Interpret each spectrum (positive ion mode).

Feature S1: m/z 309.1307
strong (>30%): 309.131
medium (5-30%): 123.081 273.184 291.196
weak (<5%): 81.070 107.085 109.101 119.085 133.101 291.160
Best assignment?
Composition C14H22NaO6+; not identified further. Another ion of the same compound would help confirm this. Retention 8.7 min.

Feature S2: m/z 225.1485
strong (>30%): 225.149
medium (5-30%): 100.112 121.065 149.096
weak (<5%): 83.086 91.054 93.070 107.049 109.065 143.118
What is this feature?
Ion C13H21O3+, likely [M+H]+ of C13H20O3; structure open. This scan alone may not settle the call. Retention 8.5 min.

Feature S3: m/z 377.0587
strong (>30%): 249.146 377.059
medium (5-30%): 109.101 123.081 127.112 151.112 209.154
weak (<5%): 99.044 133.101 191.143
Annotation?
By mass alone: 151.112 C10H15O+, 127.112 C8H15O+, 123.081 C8H11O+, 109.101 C8H13+. No confident formula. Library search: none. Retention 8.8 min.

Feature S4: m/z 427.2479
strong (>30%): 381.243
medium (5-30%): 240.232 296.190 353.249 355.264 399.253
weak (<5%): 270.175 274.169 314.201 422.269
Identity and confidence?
Precursor loses CO to 399.253, CH2O2 to 381.243. No confident formula. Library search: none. Retention 8.6 min.

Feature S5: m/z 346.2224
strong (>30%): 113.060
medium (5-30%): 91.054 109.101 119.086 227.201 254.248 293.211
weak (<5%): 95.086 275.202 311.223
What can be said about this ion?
Ion C17H32NO6+, likely [M+NH4]+ of C17H28O6; structure open. This scan alone may not settle the call. Retention 9.4 min.

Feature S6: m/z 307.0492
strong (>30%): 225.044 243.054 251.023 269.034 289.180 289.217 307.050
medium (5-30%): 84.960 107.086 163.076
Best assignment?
Likely metal adduct ion. This scan alone may not settle the call. Retention 9.0 min.

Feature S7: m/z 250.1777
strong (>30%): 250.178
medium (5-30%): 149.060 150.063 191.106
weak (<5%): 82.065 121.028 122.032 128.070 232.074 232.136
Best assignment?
Composition C13H25NNaO2+; not identified further. Another ion of the same compound would help confirm this. Retention 8.4 min.

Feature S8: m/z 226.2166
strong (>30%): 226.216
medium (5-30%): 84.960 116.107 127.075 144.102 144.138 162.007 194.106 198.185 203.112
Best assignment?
Precursor loses C2H4 to 198.185. Tentative composition C14H28NO+. The call may need more than this one scan. Retention 8.3 min.

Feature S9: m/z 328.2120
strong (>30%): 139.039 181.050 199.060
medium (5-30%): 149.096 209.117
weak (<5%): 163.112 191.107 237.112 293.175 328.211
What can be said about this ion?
Assigned ions: 209.117 C12H17O3+, 199.060 C9H11O5+, 139.039 C7H7O3+. Ion C17H30NO5+, likely [M+NH4]+ of C17H26O5; structure open. Retention 9.2 min.

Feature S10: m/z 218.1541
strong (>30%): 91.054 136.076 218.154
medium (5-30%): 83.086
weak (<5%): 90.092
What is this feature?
Peaks explained: 136.076 C8H10NO+, 91.054 C7H7+, 83.086 C6H11+. Likely N-Cyclohexyl-2-phenylacetamide, O=C(Cc1ccccc1)NC1CCCCC1 (C14H19NO, [M+H]+). Retention 8.3 min.
Possible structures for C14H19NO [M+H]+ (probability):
N-Cyclohexyl-2-phenylacetamide, O=C(Cc1ccccc1)NC1CCCCC1 0.74
something else 0.26

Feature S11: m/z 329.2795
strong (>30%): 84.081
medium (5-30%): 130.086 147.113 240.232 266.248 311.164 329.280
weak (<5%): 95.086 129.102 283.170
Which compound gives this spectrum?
Assigned ions: 266.248 C17H32NO+, 240.232 C15H30NO+, 147.113 C6H15N2O2+, 130.086 C6H12NO2+, 95.086 C7H11+, 84.081 C5H10N+. Tentatively Lauroyl Lysine, CCCCCCCCCCCC(=O)NCCCCC(N)C(=O)O or a related isomer (C18H36N2O3, [M+H]+). Retention 8.6 min.
Possible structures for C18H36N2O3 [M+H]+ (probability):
Lauroyl Lysine, CCCCCCCCCCCC(=O)NCCCCC(N)C(=O)O 0.61
Lys-C12:0, CCCCCCCCCCCC(=O)NC(CCCCN)C(=O)O 0.10
something else 0.29

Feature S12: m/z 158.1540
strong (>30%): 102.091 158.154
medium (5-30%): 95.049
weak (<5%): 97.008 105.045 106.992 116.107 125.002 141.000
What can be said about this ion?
Precursor loses C4H8 to 102.091. Tentative composition C9H20NO+. Retention 8.5 min.

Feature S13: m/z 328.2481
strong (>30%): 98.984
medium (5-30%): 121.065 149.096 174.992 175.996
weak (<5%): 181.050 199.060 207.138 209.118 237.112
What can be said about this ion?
Tentative composition C18H34NO4+. Another ion of the same compound would help confirm this. Much of the strong signal is not assigned to this ion. Retention 9.3 min.

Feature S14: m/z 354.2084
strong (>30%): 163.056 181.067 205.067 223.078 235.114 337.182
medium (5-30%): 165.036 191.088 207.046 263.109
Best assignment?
Precursor loses NH3 to 337.182. No confident formula. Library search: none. Retention 8.9 min.

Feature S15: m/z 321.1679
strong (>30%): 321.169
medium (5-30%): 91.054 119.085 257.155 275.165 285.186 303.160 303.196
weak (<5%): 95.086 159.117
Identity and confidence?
Tentative composition C16H26NaO5+. Another ion of the same compound would help confirm this. Retention 8.5 min.

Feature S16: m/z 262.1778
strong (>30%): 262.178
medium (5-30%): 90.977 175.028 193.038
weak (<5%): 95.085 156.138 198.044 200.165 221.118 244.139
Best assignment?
Tentative composition C14H25NNaO2+. Another ion of the same compound would help confirm this. Retention 8.6 min.

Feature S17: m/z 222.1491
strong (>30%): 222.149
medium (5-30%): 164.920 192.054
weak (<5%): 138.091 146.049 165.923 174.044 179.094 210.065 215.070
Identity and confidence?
Tentative composition C13H20NO2+. This scan alone may not settle the call. Retention 8.9 min.

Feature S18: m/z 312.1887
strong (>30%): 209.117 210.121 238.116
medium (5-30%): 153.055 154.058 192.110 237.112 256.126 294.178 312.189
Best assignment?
Precursor loses C4H8 to 256.126. Peaks explained: 256.126 C9H19N3NaO4+, 238.116 C9H17N3NaO3+, 210.121 C8H17N3NaO2+, 209.117 C12H17O3+. Tentative composition C13H27N3NaO4+. Retention 9.3 min.

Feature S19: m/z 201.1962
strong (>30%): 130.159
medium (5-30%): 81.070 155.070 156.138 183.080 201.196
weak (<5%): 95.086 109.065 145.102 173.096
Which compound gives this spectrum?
Fragments: 156.138 C9H18NO+, 130.159 C8H20N+, 95.086 C7H11+, 81.070 C6H9+. Ion C11H25N2O+, likely [M+H]+ of C11H24N2O; structure open. Retention 9.0 min.

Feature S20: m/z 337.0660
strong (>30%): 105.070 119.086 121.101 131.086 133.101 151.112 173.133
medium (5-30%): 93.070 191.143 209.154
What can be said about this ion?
By mass alone: 133.101 C10H13+, 131.086 C10H11+, 121.101 C9H13+, 119.086 C9H11+, 105.070 C8H9+. Formula candidates: C14H18BrN4O+ 0.15; C17H18ClO3S+ 0.13. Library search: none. Retention 8.8 min.

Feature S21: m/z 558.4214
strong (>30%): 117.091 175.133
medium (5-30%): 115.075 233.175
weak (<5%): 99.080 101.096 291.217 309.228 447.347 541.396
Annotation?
Assigned ions: 233.175 C12H25O4+, 175.133 C9H19O3+, 117.091 C6H13O2+. Tentatively PPG (9), CC(O)COC(C)COC(C)COC(C)COC(C)COC(C)COC(C)COC(C)COC(C)CO (C27H56O10, [M+NH4]+). Likely class: Organooxygen compounds. Retention 8.5 min.
Possible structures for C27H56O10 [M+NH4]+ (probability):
PPG (9), CC(O)COC(C)COC(C)COC(C)COC(C)COC(C)COC(C)COC(C)COC(C)CO 0.67
something else 0.33

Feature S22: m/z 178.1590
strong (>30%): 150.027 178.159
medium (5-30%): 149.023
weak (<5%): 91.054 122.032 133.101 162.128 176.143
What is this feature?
Composition C12H20N+; not identified further. Much of the strong signal is not assigned to this ion. Retention 9.0 min.

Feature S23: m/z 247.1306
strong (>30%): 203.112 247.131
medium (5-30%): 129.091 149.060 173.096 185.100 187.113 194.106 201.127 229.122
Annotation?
Ion C13H20NaO3+, likely [M+Na]+ of C13H20O3; structure open. Another ion of the same compound would help confirm this. Retention 8.3 min.

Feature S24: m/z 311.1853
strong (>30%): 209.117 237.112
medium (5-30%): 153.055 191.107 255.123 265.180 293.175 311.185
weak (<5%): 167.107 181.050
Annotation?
Precursor loses H2O to 293.175, C4H8 to 255.123. Fragments: 255.123 C13H19O5+, 237.112 C13H17O4+, 209.117 C12H17O3+. Ion C17H27O5+, likely [M+H]+ of C17H26O5; structure open. Retention 9.4 min.

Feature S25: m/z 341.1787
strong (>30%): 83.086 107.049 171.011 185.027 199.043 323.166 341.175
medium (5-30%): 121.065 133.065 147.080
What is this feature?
By mass alone: 121.065 C8H9O+, 107.049 C7H7O+, 83.086 C6H11+. Formula candidates: C18H29O4S+ 0.41. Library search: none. Retention 8.6 min.

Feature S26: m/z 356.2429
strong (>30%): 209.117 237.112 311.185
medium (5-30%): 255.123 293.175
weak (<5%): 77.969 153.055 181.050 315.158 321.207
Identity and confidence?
Precursor loses C2H7N to 311.185. Peaks explained: 311.185 C17H27O5+, 255.123 C13H19O5+, 209.117 C12H17O3+. Ion C19H34NO5+, likely [M+NH4]+ of C19H30O5; structure open. Retention 9.3 min.

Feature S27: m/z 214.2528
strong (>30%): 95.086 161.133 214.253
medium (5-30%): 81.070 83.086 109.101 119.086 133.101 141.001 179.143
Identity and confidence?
Tentative composition C14H32N+. Retention 8.7 min.

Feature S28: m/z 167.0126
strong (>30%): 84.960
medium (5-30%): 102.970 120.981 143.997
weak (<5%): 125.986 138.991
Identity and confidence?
Likely inorganic or metal-containing ion. Retention 8.6 min.

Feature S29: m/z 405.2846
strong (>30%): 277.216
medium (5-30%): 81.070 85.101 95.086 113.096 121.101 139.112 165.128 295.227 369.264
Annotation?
Precursor loses 2 H2O to 369.264. Fragments: 295.227 C18H31O3+, 277.216 C18H29O2+, 165.128 C11H17O+, 95.086 C7H11+. A weak lead: MG 18:1;O3, C21H40O7, [M+H]+. Retention 8.4 min.

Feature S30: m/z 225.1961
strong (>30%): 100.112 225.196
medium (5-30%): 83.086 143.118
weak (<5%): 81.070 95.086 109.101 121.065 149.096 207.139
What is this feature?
Main product ions: 143.118 C7H15N2O+, 121.065 C8H9O+, 100.112 C6H14N+, 83.086 C6H11+. Likely Dicyclohexylurea, O=C(NC1CCCCC1)NC1CCCCC1 (C13H24N2O, [M+H]+). Retention 8.6 min.
Possible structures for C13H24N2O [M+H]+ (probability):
Dicyclohexylurea, O=C(NC1CCCCC1)NC1CCCCC1 0.79
something else 0.21

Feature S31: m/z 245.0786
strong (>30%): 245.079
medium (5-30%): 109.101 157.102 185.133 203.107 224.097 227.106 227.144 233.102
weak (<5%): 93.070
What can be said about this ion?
Peaks explained: 109.101 C8H13+, 93.070 C7H9+. Ion C12H14NaO4+, likely [M+Na]+ of C12H14O4; structure open. Retention 9.0 min.

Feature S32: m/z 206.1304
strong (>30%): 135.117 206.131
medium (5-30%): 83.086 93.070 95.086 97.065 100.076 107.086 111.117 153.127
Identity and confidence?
Assigned ions: 111.117 C8H15+, 107.086 C8H11+, 100.076 C5H10NO+, 97.065 C6H9O+, 93.070 C7H9+, 83.086 C6H11+. Tentative composition C10H21ClNO+. Retention 8.6 min.

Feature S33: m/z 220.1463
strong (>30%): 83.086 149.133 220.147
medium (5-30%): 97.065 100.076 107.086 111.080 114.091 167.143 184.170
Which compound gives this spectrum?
Precursor loses HCl to 184.170. Main product ions: 184.170 C11H22NO+, 111.080 C7H11O+, 97.065 C6H9O+, 83.086 C6H11+. Tentative composition C11H23ClNO+. Retention 9.4 min.

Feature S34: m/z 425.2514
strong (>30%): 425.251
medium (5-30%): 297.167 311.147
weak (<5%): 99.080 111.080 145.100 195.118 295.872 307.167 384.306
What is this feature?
Formula candidates: C27H37O2S+ 0.58; C21H38NaO7+ 0.26. Under C27H37O2S+: peaks explained: 311.147 C20H23OS+, 297.167 C20H25S+, 145.100 C11H13+. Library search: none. Retention 8.8 min.

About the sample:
Source given for the study: environmental samples
Instrument: Q Exactive
Method: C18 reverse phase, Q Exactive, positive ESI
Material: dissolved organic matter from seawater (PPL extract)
Extract: solid phase extraction (PPL), methanol
Study: Lab ETNP 2017 and 2018
